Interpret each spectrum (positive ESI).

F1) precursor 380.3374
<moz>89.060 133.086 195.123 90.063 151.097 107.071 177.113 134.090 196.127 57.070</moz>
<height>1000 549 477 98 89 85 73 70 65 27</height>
<label>"" "" "C8H19O5+" "" "C6H15O4+" "C4H11O3+" "" "" "" ""</label>
[M+NH4]+ of C20H42O5; a weak lead is 3,6,9,12-Tetraoxatetracosan-1-ol, CCCCCCCCCCCCOCCOCCOCCOCCO or something close to it. Class: Organooxygen compounds. RT 383 s.
Candidates for C20H42O5 [M+NH4]+, with the chance of each: 3,6,9,12-Tetraoxatetracosan-1-ol, CCCCCCCCCCCCOCCOCCOCCOCCO: 0.69 | 2-[2-[2-(2-dodecan-2-yloxyethoxy)ethoxy]ethoxy]ethanol, CCCCCCCCCCC(C)OCCOCCOCCOCCO: 0.09 | 2-[2-[2-(2-dodecan-3-yloxyethoxy)ethoxy]ethoxy]ethanol, CCCCCCCCCC(CC)OCCOCCOCCOCCO: 0.06 | none of these: 0.16

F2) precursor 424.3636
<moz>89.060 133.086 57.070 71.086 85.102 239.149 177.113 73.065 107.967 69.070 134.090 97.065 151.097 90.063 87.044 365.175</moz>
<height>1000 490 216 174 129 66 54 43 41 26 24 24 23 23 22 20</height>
<label>"" "" "C4H9+" "C5H11+" "C6H13+" "C10H23O6+" "" "C4H9O+" "" "" "" "" "" "" "" ""</label>
[M+NH4]+ of C22H46O6; a weak lead is Laureth-5, CCCCCCCCCCCCOCCOCCOCCOCCOCCO or something close to it. Class: Organooxygen compounds. RT 389 s.
Candidates for C22H46O6 [M+NH4]+, with the chance of each: Laureth-5, CCCCCCCCCCCCOCCOCCOCCOCCOCCO: 0.68 | CCCCCC(C)CCCCCOCCOCCOCCOCCOCCO: 0.07 | CCCCCCCCC(C)CCOCCOCCOCCOCCOCCO: 0.06 | CCCCCCC(C)CCCCOCCOCCOCCOCCOCCO: 0.03 | none of these: 0.16

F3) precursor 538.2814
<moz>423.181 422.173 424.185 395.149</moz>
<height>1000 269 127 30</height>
Formula candidates: C31H40NO7+ 0.25. RT 387 s.

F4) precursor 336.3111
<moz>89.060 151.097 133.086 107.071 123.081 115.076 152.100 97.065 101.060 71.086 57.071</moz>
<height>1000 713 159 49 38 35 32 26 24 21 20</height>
<label>"" "C6H15O4+" "" "C4H11O3+" "" "" "" "" "" "" ""</label>
Likely Triethylene Glycol Monododecyl Ether, CCCCCCCCCCCCOCCOCCOCCO or a close isomer (C18H38O4, [M+NH4]+). Class: Organooxygen compounds. RT 383 s.
Candidates for C18H38O4 [M+NH4]+, with the chance of each: Triethylene Glycol Monododecyl Ether, CCCCCCCCCCCCOCCOCCOCCO: 0.77 | 2-[2-(2-dodecan-2-yloxyethoxy)ethoxy]ethanol, CCCCCCCCCCC(C)OCCOCCOCCO: 0.05 | 2-[2-(2-dodecan-3-yloxyethoxy)ethoxy]ethanol, CCCCCCCCCC(CC)OCCOCCOCCO: 0.04 | none of these: 0.14

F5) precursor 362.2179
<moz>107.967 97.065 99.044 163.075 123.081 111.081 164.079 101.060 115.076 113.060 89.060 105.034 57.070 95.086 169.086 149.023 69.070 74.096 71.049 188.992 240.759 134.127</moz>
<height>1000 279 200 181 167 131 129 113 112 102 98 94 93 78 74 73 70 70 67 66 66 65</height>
<label>"" "C6H9O+" "C5H7O2+" "C10H11O2+" "" "C7H11O+" "" "C5H9O2+" "C6H11O2+" "C6H9O2+" "C4H9O2+" "C7H5O+" "C4H9+" "C7H11+" "C9H13O3+" "C8H5O3+" "C5H9+" "" "C4H7O+" "" "" ""</label>
Ion formula probably C17H32NO7+. RT 391 s.

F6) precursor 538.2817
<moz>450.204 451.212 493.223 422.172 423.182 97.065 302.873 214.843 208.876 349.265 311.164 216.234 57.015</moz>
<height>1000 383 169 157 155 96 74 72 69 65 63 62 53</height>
Fragments with one fitting formula: 97.065 C6H9O+. Formula candidates: C31H40NO7+ 0.15. RT 393 s.

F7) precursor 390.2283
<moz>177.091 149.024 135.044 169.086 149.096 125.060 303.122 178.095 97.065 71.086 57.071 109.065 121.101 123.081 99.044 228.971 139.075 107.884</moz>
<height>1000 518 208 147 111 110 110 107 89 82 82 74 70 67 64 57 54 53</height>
<label>"C11H13O2+" "C8H5O3+" "C8H7O2+" "C9H13O3+" "C10H13O+" "C7H9O2+" "" "" "C6H9O+" "C5H11+" "C4H9+" "C7H9O+" "C9H13+" "" "C5H7O2+" "" "C8H11O2+" ""</label>
Ion formula probably C22H32NO5+. RT 376 s.
Candidates for C22H28O5 [M+NH4]+, with the chance of each: Pyrethrin II, C=CC=CCC1=C(C)C(OC(=O)C2C(C=C(C)C(=O)OC)C2(C)C)CC1=O: 0.15 | none of these: 0.85

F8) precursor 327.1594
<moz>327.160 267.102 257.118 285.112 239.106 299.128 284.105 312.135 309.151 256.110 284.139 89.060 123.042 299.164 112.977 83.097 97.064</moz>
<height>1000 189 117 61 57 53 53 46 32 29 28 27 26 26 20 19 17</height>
<label>"C20H23O4+ precursor" "C17H15O3+ loss of C3H8O" "C16H17O3+ loss of C4H6O" "C17H17O4+ loss of C3H6" "C16H15O2+ loss of C4H8O2" "C18H19O4+ loss of C2H4" "C17H16O4+•" "" "" "C16H16O3+•" "" "" "" "" "" "" "C6H9O+"</label>
Likely formula C20H22O4 ([M+H]+, ion C20H23O4+). RT 381 s.
Candidates for C20H22O4 [M+H]+, with the chance of each: Uncinatone, CC1=C(C)C2=CC(=O)c3c(O)c4c(c(O)c3C2(C)CC1)OC(C)C4: 0.11 | CC(C)c1ccc2c(c1O)C(=O)CC1C3=C(CCC21C)COC3=O: 0.06 | 5,5-Diisopropyl-2,2'-dimethylbiphenyl-3,3',4,4'-tetrone, CC1=C(C2=C(C)C(=O)C(=O)C(C(C)C)=C2)C=C(C(C)C)C(=O)C1=O: 0.04 | CC(C)c1cc2c(c(O)c1O)C=C1C=CC(=O)C(C)(C)C1CC2=O: 0.03 | none of these: 0.76

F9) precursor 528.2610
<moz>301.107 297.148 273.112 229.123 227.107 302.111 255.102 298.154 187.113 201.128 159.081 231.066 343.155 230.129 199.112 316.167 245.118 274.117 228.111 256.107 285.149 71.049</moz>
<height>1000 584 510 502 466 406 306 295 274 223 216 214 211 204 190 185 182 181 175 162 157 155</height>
<label>"C17H17O5+" "" "" "C15H17O2+" "C15H15O2+" "" "C16H15O3+" "" "C13H15O+" "C14H17O+" "C11H11O+" "C13H11O4+" "C20H23O5+" "" "C14H15O+" "C19H24O4+•" "C15H17O3+" "" "" "" "C18H21O3+" "C4H7O+"</label>
Ion formula probably C29H38NO8+. This scan alone may not settle the call. RT 370 s.

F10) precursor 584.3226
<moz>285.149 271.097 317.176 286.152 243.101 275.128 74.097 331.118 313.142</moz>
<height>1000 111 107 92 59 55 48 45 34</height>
<label>"C18H21O3+" "C16H15O4+" "C19H25O4+" "" "C15H15O3+" "C16H19O4+" "C4H12N+" "C18H19O6+" ""</label>
Ion formula probably C33H46NO8+. RT 374 s.

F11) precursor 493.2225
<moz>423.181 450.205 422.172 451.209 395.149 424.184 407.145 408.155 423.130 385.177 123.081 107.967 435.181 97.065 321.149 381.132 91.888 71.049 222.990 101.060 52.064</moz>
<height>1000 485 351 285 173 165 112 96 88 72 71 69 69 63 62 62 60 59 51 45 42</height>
Fragments with one fitting formula: 97.065 C6H9O+, 71.049 C4H7O+. RT 391 s.

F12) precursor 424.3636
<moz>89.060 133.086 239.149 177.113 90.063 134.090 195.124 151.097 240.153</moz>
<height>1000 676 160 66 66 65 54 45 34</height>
<label>"" "" "C10H23O6+" "" "" "" "C8H19O5+" "C6H15O4+" ""</label>
Likely Laureth-5, CCCCCCCCCCCCOCCOCCOCCOCCOCCO or a close isomer (C22H46O6, [M+NH4]+). Class: Organooxygen compounds. RT 383 s.
Candidates for C22H46O6 [M+NH4]+, with the chance of each: Laureth-5, CCCCCCCCCCCCOCCOCCOCCOCCOCCO: 0.49 | CCCCCCCCCCC(C)OCCOCCOCCOCCOCCO: 0.17 | CCCCCCCCCC(CC)OCCOCCOCCOCCOCCO: 0.09 | CCCCCCCC(CCCC)OCCOCCOCCOCCOCCO: 0.04 | none of these: 0.21

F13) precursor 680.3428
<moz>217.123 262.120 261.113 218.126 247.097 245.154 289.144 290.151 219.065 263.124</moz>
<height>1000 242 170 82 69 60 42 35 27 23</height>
<label>"C14H17O2+" "C15H18O4+•" "C15H17O4+" "" "C14H15O4+" "C16H21O2+" "C17H21O4+" "" "" ""</label>
Ion formula probably C38H50NO10+. This scan alone may not settle the call. RT 384 s.

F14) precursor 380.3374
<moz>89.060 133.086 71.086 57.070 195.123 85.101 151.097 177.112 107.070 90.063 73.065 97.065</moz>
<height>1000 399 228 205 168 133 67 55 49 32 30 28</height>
<label>"" "" "C5H11+" "C4H9+" "C8H19O5+" "C6H13+" "C6H15O4+" "" "C4H11O3+" "" "" ""</label>
Likely 3,6,9,12-Tetraoxatetracosan-1-ol, CCCCCCCCCCCCOCCOCCOCCOCCO or a close isomer (C20H42O5, [M+NH4]+). Class: Organooxygen compounds. RT 390 s.
Candidates for C20H42O5 [M+NH4]+, with the chance of each: 3,6,9,12-Tetraoxatetracosan-1-ol, CCCCCCCCCCCCOCCOCCOCCOCCO: 0.81 | 2-[2-[2-[2-(5-methylundecoxy)ethoxy]ethoxy]ethoxy]ethanol, CCCCCCC(C)CCCCOCCOCCOCCOCCO: 0.05 | none of these: 0.14

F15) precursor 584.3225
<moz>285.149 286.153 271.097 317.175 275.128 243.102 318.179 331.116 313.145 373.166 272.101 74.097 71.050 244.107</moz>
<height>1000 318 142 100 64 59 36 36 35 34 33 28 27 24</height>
<label>"C18H21O3+" "" "C16H15O4+" "C19H25O4+" "C16H19O4+" "C15H15O3+" "" "" "" "" "" "" "" ""</label>
Ion formula probably C33H46NO8+. RT 374 s.

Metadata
Source: Homo sapiens
MS platform: Q Exactive
Sample: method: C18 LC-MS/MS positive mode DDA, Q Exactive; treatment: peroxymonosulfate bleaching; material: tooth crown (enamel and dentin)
Dataset: phase 3 300 human teeth samples
Keywords: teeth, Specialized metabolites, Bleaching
